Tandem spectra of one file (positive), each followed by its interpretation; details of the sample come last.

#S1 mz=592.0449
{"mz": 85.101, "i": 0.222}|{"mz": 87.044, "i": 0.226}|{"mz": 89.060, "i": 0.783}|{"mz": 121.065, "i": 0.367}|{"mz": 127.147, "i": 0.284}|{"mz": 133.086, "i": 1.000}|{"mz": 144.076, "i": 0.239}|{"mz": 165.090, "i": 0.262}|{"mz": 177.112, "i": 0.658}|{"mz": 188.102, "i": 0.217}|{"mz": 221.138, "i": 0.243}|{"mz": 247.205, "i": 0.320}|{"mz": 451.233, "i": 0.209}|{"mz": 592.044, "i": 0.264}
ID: Low-mass fragments fit 127.147 C9H19+, 89.060 C4H9O2+, 87.044 C4H7O2+, 85.101 C6H13+. No formula scored well. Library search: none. Observed at 6.2 min.

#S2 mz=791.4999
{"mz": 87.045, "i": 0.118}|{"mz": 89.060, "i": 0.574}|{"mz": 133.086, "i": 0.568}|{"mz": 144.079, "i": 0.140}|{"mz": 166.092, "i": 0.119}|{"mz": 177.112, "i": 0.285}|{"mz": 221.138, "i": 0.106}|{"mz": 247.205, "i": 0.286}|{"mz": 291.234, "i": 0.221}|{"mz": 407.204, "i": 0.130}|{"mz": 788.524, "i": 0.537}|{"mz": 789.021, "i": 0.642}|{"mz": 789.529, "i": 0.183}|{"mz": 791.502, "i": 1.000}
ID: Low-mass fragments fit 89.060 C4H9O2+, 87.045 C4H7O2+. No formula scored well. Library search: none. Observed at 6.2 min.

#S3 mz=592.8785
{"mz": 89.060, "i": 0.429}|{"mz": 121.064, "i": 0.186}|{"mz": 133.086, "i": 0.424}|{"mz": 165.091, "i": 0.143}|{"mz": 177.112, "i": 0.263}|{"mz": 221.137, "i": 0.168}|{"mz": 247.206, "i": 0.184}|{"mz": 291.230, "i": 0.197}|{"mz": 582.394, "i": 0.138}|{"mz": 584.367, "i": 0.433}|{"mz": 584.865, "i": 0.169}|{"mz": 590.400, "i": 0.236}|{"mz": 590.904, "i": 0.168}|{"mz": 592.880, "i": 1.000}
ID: Low-mass fragments fit 89.060 C4H9O2+. No formula scored well. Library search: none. Observed at 6.3 min.

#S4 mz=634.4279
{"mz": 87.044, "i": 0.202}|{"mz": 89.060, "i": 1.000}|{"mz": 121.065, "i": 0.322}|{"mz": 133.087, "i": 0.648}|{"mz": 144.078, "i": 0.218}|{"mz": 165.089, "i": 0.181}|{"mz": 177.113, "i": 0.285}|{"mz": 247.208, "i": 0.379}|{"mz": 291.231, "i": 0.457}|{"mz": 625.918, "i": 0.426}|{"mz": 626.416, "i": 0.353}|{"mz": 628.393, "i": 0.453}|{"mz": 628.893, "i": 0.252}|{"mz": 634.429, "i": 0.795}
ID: Low-mass fragments fit 89.060 C4H9O2+, 87.044 C4H7O2+. No formula scored well. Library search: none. Observed at 6.3 min.

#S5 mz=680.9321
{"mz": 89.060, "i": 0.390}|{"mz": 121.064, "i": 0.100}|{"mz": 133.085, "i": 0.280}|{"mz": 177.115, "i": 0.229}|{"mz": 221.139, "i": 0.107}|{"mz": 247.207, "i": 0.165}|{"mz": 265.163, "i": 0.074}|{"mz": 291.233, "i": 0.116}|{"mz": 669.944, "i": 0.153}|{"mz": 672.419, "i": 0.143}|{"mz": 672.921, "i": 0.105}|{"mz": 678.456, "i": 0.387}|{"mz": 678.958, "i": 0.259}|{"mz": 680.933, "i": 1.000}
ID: Low-mass fragments fit 89.060 C4H9O2+. No formula scored well. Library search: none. Observed at 6.3 min.

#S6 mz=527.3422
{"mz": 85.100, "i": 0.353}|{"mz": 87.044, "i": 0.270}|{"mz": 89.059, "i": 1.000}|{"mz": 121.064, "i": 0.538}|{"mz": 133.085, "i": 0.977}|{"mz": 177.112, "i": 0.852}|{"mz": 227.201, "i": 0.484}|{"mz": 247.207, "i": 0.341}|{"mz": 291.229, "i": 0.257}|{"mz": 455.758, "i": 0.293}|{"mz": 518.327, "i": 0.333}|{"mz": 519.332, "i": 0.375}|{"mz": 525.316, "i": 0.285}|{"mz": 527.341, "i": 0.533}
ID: Best ion formula, uncertain: C25H51O11+. A better scan would help confirm this. Observed at 6.3 min.
Peak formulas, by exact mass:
85.100 C6H13+
87.044 C4H7O2+
89.059 C4H9O2+
121.064 C8H9O+
133.085 C6H13O3+
177.112 C8H17O4+
227.201 C14H27O2+
247.207 C17H27O+
527.341 C25H51O11+ precursor

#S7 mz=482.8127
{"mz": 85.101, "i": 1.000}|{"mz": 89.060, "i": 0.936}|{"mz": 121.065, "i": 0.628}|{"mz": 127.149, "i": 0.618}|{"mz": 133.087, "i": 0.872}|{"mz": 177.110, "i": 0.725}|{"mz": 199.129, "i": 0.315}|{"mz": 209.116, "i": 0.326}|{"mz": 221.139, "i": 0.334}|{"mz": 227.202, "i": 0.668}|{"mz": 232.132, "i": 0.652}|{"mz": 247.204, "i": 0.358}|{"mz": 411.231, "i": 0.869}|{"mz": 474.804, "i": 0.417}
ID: Low-mass fragments fit 133.087 C6H13O3+, 121.065 C8H9O+, 89.060 C4H9O2+, 85.101 C6H13+. No formula scored well. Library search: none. Observed at 6.3 min.

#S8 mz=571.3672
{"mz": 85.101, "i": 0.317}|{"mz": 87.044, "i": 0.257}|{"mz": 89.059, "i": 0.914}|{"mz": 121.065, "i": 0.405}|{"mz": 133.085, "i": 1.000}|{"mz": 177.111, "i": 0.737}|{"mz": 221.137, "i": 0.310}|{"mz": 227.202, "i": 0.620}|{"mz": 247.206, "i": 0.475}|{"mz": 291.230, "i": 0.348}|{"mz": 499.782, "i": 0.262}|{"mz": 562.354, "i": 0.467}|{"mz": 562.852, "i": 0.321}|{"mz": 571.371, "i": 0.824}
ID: Best ion formula, uncertain: C27H55O12+. A better scan would help confirm this. Observed at 6.3 min.
Peak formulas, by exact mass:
85.101 C6H13+
87.044 C4H7O2+
89.059 C4H9O2+
121.065 C8H9O+
133.085 C6H13O3+
177.111 C8H17O4+
221.137 C10H21O5+
247.206 C17H27O+
291.230 C19H31O2+
571.371 C27H55O12+ precursor

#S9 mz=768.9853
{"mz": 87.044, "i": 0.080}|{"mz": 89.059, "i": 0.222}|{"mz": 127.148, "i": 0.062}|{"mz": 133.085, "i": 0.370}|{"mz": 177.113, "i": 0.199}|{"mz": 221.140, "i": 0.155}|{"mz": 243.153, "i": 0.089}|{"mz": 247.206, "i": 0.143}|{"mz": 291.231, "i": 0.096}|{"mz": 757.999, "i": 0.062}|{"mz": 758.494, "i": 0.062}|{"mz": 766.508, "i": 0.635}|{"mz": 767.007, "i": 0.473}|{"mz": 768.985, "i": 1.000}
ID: Low-mass fragments fit 127.148 C9H19+, 89.059 C4H9O2+, 87.044 C4H7O2+. No formula scored well. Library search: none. Observed at 6.2 min.

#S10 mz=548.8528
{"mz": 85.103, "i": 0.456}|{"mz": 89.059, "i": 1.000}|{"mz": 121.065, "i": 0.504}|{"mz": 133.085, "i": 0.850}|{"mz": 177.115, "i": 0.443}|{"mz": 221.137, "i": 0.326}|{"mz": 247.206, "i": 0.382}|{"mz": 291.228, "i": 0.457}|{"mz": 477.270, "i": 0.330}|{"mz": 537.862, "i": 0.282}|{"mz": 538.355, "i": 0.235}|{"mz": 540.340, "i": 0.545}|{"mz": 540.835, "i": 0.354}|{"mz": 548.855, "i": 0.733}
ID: Low-mass fragments fit 121.065 C8H9O+, 89.059 C4H9O2+. No formula scored well. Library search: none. Observed at 6.3 min.

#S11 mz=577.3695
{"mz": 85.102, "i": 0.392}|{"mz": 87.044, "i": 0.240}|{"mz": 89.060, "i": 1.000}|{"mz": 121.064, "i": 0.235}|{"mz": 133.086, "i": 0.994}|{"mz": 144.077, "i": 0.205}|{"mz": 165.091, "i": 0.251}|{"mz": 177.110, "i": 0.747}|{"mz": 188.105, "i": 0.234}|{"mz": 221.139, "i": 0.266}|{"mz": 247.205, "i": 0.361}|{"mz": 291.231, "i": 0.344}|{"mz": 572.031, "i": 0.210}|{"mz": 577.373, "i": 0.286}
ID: Low-mass fragments fit 133.086 C6H13O3+, 89.060 C4H9O2+, 87.044 C4H7O2+, 85.102 C6H13+. No formula scored well. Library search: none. Observed at 6.2 min.

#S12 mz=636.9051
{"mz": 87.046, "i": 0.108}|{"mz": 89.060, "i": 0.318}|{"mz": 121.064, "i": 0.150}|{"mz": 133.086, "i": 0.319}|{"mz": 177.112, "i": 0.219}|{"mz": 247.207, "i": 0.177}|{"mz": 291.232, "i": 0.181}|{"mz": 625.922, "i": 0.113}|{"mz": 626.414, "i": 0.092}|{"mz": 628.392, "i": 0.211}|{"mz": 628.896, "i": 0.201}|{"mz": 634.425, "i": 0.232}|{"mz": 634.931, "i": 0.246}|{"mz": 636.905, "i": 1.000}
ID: Low-mass fragments fit 133.086 C6H13O3+, 89.060 C4H9O2+. No formula scored well. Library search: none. Observed at 6.3 min.

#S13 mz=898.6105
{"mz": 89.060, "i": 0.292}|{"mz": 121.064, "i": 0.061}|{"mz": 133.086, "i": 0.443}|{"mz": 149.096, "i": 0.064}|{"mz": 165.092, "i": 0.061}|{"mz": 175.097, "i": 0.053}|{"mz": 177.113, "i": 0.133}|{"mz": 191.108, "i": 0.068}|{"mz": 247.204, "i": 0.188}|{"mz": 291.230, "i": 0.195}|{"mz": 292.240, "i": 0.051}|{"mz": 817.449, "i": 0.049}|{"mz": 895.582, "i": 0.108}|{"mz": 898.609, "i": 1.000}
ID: Ion C45H88NO16+, likely [M+NH4]+ of C45H84O16; structure open. Observed at 6.3 min.
Candidates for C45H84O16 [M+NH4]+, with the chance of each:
CCCCCCCCCc1ccc(OCCOCCOCCOCCOCCOCCOCCOCCOCCOCCOCCOCCOCCOCCOCCO)cc1 (0.19)
CCCCCCC(C)(C)c1ccc(OCCOCCOCCOCCOCCOCCOCCOCCOCCOCCOCCOCCOCCOCCOCCO)cc1 (0.11)
not listed (0.70)
Peak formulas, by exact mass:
89.060 C4H9O2+
121.064 C8H9O+
133.086 C6H13O3+
149.096 C10H13O+
175.097 C8H15O4+
177.113 C8H17O4+
247.204 C17H27O+
291.230 C19H31O2+
292.240 C19H32O2+•
898.609 C45H88NO16+ precursor

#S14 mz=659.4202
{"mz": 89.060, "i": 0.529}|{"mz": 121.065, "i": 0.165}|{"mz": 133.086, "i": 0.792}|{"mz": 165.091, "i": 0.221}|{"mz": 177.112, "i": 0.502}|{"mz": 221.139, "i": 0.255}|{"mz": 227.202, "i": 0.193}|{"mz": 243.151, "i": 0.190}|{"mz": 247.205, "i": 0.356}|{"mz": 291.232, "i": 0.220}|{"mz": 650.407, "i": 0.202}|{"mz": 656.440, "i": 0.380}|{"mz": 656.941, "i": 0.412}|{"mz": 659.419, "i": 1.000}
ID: Low-mass fragments fit 121.065 C8H9O+, 89.060 C4H9O2+. No formula scored well. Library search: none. Observed at 6.2 min.

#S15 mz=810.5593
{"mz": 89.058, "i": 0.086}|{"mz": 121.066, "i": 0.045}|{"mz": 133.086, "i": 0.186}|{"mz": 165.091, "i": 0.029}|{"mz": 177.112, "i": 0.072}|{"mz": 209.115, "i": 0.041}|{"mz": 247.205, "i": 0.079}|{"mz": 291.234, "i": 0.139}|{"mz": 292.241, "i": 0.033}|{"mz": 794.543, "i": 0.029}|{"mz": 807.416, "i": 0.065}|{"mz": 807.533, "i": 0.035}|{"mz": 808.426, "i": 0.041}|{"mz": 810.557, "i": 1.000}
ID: Tentatively CCCCCCCCCc1ccc(OCCOCCOCCOCCOCCOCCOCCOCCOCCOCCOCCOCCOCCO)cc1 (C41H76O14, [M+NH4]+). A better scan would help confirm this. Observed at 6.4 min.
Candidates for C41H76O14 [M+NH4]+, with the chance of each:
CCCCCCCCCc1ccc(OCCOCCOCCOCCOCCOCCOCCOCCOCCOCCOCCOCCOCCO)cc1 (0.62)
not listed (0.38)
Peak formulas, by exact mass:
89.058 C4H9O2+
133.086 C6H13O3+
165.091 C10H13O2+
177.112 C8H17O4+
247.205 C17H27O+
292.241 C19H32O2+•
810.557 C41H80NO14+ precursor

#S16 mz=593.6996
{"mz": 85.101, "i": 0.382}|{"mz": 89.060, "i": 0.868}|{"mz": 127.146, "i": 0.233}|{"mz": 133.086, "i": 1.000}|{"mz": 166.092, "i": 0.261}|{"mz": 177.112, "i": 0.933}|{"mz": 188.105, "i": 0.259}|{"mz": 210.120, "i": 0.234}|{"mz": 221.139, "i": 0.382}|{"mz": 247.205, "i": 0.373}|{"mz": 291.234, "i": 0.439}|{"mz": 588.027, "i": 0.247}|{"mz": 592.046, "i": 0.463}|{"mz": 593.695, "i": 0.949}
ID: Low-mass fragments fit 89.060 C4H9O2+, 85.101 C6H13+. No formula scored well. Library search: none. Observed at 6.2 min.

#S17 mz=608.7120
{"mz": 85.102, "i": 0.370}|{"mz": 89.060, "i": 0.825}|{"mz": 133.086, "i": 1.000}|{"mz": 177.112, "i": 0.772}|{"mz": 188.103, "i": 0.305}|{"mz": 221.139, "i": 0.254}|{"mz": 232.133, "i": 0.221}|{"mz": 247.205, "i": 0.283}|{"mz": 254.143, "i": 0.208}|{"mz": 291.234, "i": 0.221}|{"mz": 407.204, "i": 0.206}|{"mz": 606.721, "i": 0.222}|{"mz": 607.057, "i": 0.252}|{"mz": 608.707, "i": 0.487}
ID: Low-mass fragments fit 89.060 C4H9O2+, 85.102 C6H13+. No formula scored well. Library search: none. Observed at 6.2 min.

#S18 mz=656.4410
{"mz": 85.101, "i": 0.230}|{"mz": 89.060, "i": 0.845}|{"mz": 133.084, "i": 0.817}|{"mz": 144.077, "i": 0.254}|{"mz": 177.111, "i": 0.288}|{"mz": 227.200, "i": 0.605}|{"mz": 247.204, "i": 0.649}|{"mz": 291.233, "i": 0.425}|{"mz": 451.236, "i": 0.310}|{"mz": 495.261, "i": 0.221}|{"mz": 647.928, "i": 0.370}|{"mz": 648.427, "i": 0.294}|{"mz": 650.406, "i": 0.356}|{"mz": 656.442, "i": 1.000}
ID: Low-mass fragments fit 89.060 C4H9O2+, 85.101 C6H13+. No formula scored well. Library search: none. Observed at 6.3 min.

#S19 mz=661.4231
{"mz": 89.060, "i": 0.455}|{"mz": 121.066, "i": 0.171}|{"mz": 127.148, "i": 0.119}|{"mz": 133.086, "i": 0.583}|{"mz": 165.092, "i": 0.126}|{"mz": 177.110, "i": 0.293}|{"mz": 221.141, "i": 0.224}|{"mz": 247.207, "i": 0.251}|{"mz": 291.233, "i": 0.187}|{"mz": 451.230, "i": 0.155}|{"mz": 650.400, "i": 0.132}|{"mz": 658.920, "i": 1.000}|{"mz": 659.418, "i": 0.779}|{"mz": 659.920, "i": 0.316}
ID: Low-mass fragments fit 165.092 C10H13O2+, 133.086 C6H13O3+, 127.148 C9H19+, 89.060 C4H9O2+. No formula scored well. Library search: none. Observed at 6.2 min.

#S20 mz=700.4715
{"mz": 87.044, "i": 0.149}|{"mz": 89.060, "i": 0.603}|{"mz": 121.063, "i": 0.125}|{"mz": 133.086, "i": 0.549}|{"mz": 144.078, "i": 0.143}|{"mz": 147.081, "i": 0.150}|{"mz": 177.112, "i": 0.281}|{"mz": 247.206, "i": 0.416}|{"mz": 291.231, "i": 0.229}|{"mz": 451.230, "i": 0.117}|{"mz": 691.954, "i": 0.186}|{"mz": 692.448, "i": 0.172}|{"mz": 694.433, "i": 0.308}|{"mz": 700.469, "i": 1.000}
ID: Low-mass fragments fit 133.086 C6H13O3+, 89.060 C4H9O2+, 87.044 C4H7O2+. No formula scored well. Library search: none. Observed at 6.2 min.

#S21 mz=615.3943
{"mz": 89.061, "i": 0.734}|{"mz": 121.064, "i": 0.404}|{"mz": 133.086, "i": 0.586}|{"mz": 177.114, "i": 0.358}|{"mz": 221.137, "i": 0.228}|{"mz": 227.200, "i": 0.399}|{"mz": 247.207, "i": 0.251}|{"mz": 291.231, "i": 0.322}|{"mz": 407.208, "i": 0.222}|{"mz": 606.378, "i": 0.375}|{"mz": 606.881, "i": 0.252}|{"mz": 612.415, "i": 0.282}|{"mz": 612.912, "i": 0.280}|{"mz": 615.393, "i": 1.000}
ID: Best ion formula, uncertain: C29H59O13+. A better scan would help confirm this. Observed at 6.3 min.

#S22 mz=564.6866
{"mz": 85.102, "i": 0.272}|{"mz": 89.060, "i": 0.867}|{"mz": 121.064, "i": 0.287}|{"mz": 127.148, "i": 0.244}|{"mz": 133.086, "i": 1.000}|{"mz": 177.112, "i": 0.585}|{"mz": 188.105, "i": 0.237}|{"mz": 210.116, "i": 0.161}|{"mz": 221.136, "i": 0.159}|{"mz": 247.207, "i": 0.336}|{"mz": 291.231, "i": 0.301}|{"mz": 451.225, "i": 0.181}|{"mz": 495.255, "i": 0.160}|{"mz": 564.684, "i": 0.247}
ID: Low-mass fragments fit 127.148 C9H19+, 89.060 C4H9O2+. No formula scored well. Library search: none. Observed at 6.2 min.

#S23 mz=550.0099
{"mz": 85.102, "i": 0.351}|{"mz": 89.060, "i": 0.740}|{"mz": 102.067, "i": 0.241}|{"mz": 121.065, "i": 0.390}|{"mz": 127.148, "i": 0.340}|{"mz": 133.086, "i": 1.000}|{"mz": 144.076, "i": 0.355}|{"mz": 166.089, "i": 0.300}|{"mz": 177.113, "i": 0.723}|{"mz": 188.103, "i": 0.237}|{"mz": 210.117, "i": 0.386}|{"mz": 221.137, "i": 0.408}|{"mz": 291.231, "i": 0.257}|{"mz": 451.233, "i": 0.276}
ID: Low-mass fragments fit 144.076 C5H10N3O2+, 127.148 C9H19+, 89.060 C4H9O2+, 85.102 C6H13+. No formula scored well. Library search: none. Observed at 6.2 min.

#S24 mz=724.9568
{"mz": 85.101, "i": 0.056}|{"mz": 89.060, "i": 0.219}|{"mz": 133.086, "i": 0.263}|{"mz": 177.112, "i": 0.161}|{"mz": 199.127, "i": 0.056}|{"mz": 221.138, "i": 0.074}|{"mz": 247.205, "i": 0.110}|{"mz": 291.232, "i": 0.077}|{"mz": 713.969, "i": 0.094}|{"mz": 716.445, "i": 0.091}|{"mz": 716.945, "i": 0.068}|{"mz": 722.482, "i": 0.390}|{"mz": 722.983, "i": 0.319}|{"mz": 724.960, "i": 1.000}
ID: Low-mass fragments fit 133.086 C6H13O3+, 89.060 C4H9O2+, 85.101 C6H13+. No formula scored well. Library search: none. Observed at 6.2 min.

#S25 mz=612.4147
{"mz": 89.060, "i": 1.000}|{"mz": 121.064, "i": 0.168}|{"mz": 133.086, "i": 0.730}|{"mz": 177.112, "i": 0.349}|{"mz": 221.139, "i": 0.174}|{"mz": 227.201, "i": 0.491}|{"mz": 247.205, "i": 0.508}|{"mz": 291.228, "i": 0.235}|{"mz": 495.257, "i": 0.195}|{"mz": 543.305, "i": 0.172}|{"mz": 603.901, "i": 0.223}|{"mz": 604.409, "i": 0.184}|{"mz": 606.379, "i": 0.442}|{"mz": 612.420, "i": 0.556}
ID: Low-mass fragments fit 89.060 C4H9O2+. No formula scored well. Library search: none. Observed at 6.3 min.

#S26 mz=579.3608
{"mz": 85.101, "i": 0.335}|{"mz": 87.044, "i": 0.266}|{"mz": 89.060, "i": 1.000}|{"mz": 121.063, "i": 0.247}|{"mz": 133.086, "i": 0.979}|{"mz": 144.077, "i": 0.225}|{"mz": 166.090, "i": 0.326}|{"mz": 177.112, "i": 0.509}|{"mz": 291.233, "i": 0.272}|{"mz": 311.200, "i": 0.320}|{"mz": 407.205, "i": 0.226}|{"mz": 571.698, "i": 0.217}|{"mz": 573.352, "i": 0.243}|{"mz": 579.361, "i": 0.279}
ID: Low-mass fragments fit 133.086 C6H13O3+, 89.060 C4H9O2+, 87.044 C4H7O2+, 85.101 C6H13+. No formula scored well. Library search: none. Observed at 6.2 min.

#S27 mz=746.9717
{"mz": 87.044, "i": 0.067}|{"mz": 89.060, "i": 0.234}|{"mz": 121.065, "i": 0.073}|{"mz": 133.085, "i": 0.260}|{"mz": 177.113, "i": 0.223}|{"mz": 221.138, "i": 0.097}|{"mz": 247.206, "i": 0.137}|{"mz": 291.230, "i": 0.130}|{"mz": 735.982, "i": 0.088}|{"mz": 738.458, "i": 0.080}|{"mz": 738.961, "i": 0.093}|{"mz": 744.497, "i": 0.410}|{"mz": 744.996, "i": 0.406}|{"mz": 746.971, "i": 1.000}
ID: Low-mass fragments fit 89.060 C4H9O2+, 87.044 C4H7O2+. No formula scored well. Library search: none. Observed at 6.2 min.

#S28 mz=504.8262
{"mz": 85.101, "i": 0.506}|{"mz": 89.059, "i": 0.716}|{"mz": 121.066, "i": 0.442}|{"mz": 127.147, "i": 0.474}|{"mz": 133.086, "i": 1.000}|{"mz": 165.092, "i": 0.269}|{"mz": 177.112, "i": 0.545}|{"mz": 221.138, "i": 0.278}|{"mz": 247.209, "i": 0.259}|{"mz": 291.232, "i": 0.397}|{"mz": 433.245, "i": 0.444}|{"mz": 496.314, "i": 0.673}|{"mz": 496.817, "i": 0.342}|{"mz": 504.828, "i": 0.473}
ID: Low-mass fragments fit 165.092 C10H13O2+, 133.086 C6H13O3+, 127.147 C9H19+, 89.059 C4H9O2+, 85.101 C6H13+. No formula scored well. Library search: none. Observed at 6.3 min.

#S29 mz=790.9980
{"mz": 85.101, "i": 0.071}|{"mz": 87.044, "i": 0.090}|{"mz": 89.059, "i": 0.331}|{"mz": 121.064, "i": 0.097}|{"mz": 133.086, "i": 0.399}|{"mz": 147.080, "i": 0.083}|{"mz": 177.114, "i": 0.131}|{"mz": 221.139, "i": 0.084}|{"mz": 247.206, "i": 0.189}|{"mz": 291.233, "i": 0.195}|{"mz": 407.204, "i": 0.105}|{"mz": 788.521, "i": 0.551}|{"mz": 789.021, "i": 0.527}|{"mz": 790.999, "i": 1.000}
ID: Low-mass fragments fit 133.086 C6H13O3+, 89.059 C4H9O2+, 87.044 C4H7O2+, 85.101 C6H13+. No formula scored well. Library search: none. Observed at 6.2 min.

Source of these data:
Sample origin: Homo sapiens
MS platform: maXis
Study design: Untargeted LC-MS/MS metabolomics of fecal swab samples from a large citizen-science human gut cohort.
Clinical group: healthy
Extract: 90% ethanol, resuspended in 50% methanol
Material: feces
Data set: AmericanGut3K dataset
